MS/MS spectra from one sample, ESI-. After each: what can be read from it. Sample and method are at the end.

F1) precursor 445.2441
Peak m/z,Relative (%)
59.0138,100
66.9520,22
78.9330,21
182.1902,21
Best ion formula, uncertain: C22H37O9-. This scan alone may not settle the call. Estimated probability 0.89. The spectrum may be mixed. tR 10.7 min. Energy setting: 30.

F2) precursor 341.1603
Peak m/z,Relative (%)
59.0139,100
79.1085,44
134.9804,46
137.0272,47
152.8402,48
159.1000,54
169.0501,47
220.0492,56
Best ion formula, uncertain: C17H25O7-. The spectrum may be mixed. tR 10.7 min. Energy setting: 30.

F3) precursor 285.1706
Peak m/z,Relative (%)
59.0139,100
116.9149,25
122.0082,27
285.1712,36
Best ion formula, uncertain: C15H25O5-. Estimated probability 0.84. The spectrum may be mixed. tR 10.7 min. Energy setting: 30.

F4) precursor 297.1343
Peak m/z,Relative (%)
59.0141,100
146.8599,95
Best ion formula, uncertain: C15H21O6-. This scan alone may not settle the call. Estimated probability 0.75. The spectrum may be mixed. tR 10.7 min. Energy setting: 30.

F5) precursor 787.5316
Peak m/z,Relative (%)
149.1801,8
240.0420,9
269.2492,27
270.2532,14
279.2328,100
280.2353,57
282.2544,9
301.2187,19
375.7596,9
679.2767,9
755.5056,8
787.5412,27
Best ion formula, uncertain: C43H78O10P-. tR 10.7 min. Energy setting: 30.

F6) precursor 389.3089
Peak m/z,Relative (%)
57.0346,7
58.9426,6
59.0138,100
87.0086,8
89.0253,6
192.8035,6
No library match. Formula candidates: C22H45O3S- 0.37. The spectrum may be mixed. tR 10.7 min. Energy setting: 30.

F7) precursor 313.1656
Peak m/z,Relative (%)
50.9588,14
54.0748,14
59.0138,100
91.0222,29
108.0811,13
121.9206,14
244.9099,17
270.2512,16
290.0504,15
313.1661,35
The ion is C16H25O6-. This scan alone may not settle the call. The spectrum may be mixed. tR 10.7 min. Energy setting: 30.

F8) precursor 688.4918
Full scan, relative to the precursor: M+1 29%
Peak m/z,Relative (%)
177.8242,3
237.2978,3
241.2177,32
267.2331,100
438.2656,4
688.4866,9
Likely the lipid PE 32:1 (C37H72NO8P, [M-H]-). Estimated probability 0.72. tR 10.7 min. Energy setting: 30.

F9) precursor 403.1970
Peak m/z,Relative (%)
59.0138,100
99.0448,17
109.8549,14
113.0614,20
Best ion formula, uncertain: C19H31O9-. Estimated probability 0.88. The spectrum may be mixed. tR 10.8 min. Energy setting: 30.

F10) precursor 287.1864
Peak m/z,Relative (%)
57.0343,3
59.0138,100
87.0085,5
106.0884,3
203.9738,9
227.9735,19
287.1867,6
Best ion formula, uncertain: C15H27O5-. This ion alone may not settle the call. Estimated probability 0.70. The spectrum may be mixed. tR 10.8 min. Energy setting: 30.

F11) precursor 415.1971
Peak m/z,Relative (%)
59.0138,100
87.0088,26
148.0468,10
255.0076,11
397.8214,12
Best ion formula, uncertain: C20H31O9-. Estimated probability 0.72. The spectrum may be mixed. tR 10.7 min. Energy setting: 30.

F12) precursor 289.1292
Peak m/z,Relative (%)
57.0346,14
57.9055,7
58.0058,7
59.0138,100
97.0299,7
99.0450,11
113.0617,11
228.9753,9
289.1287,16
Best ion formula, uncertain: C13H21O7-. Estimated probability 0.82. The spectrum may be mixed. tR 10.8 min. Energy setting: 30.

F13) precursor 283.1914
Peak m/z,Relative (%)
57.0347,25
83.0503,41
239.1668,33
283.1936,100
Best ion formula, uncertain: C16H27O4-. Estimated probability 0.85. The spectrum may be mixed. tR 10.7 min. Energy setting: 30.

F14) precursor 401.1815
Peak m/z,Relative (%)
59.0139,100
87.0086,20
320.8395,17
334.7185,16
Best ion formula, uncertain: C19H29O9-. Estimated probability 0.89. The spectrum may be mixed. tR 10.7 min. Energy setting: 30.

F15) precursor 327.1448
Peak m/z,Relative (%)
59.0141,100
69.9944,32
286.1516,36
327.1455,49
Best ion formula, uncertain: C16H23O7-. This scan alone may not settle the call. Estimated probability 0.77. The spectrum may be mixed. tR 10.7 min. Energy setting: 30.

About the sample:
Organism: Caenorhabditis elegans
Acquired on: Thermo Orbitrap ID-X Tribrid
Genotype: wild type
Method: negative mode lipidomics, C18
Medium: NGM plates with OP50, 51 mM NaCl
Time: day 1 adult
Material: whole worms (day 1 adults)
Sample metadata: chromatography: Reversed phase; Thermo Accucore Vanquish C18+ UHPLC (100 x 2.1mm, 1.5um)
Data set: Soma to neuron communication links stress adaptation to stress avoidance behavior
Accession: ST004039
